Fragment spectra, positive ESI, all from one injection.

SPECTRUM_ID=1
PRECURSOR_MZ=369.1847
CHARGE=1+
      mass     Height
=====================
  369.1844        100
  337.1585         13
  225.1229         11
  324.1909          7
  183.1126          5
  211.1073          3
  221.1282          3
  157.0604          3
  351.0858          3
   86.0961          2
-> Tentatively COCNc1nc(N(COC)COC)nc(N(COC)COC)n1 (C13H26N6O5, [M+Na]+). This ion alone may not settle the call. tR 3.8 min.

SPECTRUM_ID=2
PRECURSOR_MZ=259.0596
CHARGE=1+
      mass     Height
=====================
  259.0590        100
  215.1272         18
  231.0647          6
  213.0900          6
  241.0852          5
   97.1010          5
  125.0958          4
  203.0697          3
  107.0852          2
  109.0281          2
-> Ion formula probably C14H11O5+. tR 3.8 min.

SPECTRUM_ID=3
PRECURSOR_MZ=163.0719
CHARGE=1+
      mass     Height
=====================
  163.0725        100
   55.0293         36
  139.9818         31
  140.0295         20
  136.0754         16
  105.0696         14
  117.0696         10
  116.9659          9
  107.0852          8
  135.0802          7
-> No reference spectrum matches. No confident formula. Low-mass fragments fit 107.0852 C8H11+, 55.0293 C2H3N2+. tR 3.8 min.

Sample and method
Organism: Alternaria
MS platform: Q Exactive
Study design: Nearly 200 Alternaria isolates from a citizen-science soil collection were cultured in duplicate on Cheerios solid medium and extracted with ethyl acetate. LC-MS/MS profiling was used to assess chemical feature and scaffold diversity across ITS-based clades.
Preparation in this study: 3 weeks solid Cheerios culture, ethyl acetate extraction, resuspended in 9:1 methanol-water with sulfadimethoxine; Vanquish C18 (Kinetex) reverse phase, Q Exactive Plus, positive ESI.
Material: fungal culture extract
Method: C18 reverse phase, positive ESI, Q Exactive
Extract: ethyl acetate
Time: 3 weeks
Data set: Chemical and Genetic Fungal Diversity
MassIVE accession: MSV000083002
